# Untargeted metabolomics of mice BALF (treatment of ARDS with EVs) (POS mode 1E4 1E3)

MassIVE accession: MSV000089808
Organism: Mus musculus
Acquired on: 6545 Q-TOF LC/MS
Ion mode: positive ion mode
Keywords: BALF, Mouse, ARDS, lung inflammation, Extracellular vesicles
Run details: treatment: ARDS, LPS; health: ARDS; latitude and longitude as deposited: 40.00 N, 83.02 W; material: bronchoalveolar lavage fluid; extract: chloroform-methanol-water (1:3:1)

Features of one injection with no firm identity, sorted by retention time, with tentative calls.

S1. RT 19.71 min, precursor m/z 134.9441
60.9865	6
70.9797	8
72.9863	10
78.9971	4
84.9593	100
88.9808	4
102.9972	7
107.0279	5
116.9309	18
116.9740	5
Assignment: Reads as inorganic or metal-containing ion. Estimated probability 0.80.

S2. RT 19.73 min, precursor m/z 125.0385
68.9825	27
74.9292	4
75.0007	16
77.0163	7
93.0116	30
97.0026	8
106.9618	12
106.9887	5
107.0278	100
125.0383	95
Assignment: Probably not a sample metabolite as such: aluminium adduct ion, AlC2H10O4+. Estimated probability 0.56.

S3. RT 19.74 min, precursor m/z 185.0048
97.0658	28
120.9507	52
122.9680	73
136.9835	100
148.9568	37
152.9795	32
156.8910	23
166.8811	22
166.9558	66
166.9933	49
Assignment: Reads as inorganic or metal-containing ion. Estimated probability 0.80.

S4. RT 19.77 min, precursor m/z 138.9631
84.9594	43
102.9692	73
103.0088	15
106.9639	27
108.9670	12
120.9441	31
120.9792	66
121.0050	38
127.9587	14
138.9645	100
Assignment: Reads as inorganic or metal-containing ion. Estimated probability 0.80.

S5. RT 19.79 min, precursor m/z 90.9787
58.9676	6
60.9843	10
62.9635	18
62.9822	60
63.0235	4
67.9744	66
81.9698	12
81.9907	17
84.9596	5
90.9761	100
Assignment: Reads as inorganic or metal-containing ion. Estimated probability 0.80.

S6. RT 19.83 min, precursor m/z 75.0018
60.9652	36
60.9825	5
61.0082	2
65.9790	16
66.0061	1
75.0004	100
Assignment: Reads as inorganic or metal-containing ion. A better scan would help confirm this. Estimated probability 0.77.

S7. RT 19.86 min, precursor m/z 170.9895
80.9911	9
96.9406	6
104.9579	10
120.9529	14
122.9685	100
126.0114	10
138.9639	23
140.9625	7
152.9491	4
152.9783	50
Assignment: Reads as inorganic or metal-containing ion. Estimated probability 0.80.

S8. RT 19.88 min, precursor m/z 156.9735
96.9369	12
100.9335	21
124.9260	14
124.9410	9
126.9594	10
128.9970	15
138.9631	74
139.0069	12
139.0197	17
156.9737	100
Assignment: Reads as inorganic or metal-containing ion. A better scan would help confirm this. Estimated probability 0.73.
